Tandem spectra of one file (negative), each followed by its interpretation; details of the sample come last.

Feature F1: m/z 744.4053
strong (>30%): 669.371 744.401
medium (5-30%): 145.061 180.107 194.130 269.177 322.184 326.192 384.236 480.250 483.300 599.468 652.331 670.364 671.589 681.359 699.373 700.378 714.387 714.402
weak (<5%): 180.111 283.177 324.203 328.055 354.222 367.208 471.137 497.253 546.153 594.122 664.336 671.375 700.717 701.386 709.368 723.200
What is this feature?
Losses from the precursor: CH2O to 714.402. Formula: undetermined. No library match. Retention 390 s. Collision energy 15.

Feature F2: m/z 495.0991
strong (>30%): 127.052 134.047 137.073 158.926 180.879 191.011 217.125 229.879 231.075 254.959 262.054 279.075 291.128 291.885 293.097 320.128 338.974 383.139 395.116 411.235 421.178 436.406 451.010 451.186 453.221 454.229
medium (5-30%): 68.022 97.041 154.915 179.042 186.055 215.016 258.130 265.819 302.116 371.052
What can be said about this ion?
Formula: undetermined. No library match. Retention 393 s. Collision energy 15.

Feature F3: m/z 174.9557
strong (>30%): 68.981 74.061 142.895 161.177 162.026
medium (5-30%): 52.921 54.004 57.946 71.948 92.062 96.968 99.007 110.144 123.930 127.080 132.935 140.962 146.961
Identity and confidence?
Tentative composition CH5O6P2-. Much of the strong signal is not assigned to this ion. Retention 402 s. Collision energy 15.

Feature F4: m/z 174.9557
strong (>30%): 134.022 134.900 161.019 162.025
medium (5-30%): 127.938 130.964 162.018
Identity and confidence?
Tentative composition CH5O6P2-. Much of the strong signal is not assigned to this ion. Retention 402 s. Collision energy 15.

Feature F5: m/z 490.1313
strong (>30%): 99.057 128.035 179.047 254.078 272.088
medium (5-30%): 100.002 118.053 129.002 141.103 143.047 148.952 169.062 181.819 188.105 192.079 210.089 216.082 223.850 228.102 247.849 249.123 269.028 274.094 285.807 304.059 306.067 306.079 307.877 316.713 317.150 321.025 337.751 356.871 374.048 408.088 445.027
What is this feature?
Formula: undetermined. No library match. Retention 406 s. Collision energy 15.

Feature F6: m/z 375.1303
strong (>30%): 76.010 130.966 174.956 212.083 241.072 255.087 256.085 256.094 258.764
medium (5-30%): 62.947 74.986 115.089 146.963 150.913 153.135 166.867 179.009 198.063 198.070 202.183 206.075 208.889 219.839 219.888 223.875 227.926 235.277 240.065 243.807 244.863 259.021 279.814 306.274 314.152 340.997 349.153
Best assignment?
Tentatively Riboflavin, Cc1cc2nc3c(=O)[nH]c(=O)nc-3n(CC(O)C(O)C(O)CO)c2cc1C (C17H20N4O6, [M-H]-). Much of the strong signal is not assigned to this ion. Retention 407 s. Collision energy 15.

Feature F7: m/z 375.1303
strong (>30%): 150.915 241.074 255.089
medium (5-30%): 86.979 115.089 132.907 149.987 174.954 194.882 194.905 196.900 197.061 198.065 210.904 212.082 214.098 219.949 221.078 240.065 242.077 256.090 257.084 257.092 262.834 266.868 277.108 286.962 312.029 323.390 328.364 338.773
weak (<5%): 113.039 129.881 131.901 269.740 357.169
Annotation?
Tentatively Riboflavin, Cc1cc2nc3c(=O)[nH]c(=O)nc-3n(CC(O)C(O)C(O)CO)c2cc1C (C17H20N4O6, [M-H]-). Confidence 0.56. Retention 407 s. Collision energy 15.
Candidates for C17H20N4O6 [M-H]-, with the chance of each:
- 56% Riboflavin, Cc1cc2nc3c(=O)[nH]c(=O)nc-3n(CC(O)C(O)C(O)CO)c2cc1C
- 9% Cc1ccc2c(nc3c(=O)[nH]c(=O)nc-3n2CC(O)C(O)C(O)CO)c1C
- 6% Cc1ccc2nc3c(=O)[nH]c(=O)nc-3n(CC(O)C(O)C(O)CO)c2c1C
- 29% something else
Fragment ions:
- 113.039 = C9H5-
- 115.089 = C5H11N2O-
- 197.061 = C13H9O2-
- 212.082 = C12H10N3O-
- 214.098 = C12H12N3O-
- 221.078 = C7H13N2O6-
- 257.084 = C16H9N4-
- 277.108 = C15H17O5- loss of C2H2N4O

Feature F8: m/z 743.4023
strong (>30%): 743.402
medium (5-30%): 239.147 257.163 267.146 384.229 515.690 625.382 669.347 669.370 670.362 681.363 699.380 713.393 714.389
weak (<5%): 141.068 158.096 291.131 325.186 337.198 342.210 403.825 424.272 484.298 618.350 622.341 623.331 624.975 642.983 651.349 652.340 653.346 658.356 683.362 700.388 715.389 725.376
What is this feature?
Losses from the precursor: CH2O to 713.393, C3H9NO2 to 652.340. Formula: undetermined. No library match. Retention 408 s. Collision energy 15.

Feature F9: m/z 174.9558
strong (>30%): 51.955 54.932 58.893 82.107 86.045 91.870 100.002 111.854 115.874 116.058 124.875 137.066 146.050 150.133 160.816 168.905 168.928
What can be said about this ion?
Tentative composition CH5O6P2-. Much of the strong signal is not assigned to this ion. Retention 411 s. Collision energy 15.

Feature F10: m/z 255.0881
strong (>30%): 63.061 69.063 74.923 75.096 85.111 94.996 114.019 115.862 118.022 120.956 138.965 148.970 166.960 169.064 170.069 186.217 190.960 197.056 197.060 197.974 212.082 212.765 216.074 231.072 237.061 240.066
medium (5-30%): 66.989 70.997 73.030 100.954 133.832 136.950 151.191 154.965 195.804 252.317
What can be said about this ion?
Formula: undetermined. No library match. Retention 411 s. Collision energy 15.

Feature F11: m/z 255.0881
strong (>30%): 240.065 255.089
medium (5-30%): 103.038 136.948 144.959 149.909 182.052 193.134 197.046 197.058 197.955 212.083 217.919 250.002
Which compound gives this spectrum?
Losses from the precursor: HNCO to 212.083. Formula candidates: C13H11N4O2- 0.61; C12H15O6- 0.39. Top candidate: [M-H]- of C13H12N4O2. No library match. Retention 413 s. Collision energy 15.

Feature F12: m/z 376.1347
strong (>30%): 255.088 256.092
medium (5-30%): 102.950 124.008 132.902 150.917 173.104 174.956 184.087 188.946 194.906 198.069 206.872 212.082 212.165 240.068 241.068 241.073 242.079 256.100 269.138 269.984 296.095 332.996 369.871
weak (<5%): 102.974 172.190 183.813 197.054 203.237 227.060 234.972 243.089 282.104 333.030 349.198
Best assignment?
Likely Riboflavin, Cc1cc2nc3c(=O)[nH]c(=O)nc-3n(CC(O)C(O)C(O)CO)c2cc1C or a close isomer (C17H20N4O6, [M-H]-). The selected precursor is its M+1 isotope peak. Confidence 0.73. Retention 415 s. Collision energy 15.

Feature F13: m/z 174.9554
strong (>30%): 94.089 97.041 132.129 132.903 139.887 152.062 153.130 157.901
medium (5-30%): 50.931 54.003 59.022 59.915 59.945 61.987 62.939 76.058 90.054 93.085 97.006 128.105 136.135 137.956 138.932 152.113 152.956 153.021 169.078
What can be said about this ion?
Tentative composition CH5O6P2-. A better scan would help confirm this. Much of the strong signal is not assigned to this ion. Retention 422 s. Collision energy 15.

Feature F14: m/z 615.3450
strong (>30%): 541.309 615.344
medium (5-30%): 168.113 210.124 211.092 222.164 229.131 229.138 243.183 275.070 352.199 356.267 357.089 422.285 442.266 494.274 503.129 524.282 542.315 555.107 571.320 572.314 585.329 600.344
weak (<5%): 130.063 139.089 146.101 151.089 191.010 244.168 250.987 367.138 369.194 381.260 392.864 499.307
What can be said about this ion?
Losses from the precursor: C3H9NO2 to 524.282. Formula: undetermined. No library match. Retention 423 s. Collision energy 15.

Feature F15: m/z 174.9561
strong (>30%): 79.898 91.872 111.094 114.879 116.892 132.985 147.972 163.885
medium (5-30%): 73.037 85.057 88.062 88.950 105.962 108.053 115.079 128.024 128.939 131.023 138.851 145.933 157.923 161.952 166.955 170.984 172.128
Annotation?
Tentative composition CH5O6P2-. Much of the strong signal is not assigned to this ion. Retention 428 s. Collision energy 15.

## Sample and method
Mass spectrometer: Waters SYNAPT G2-S
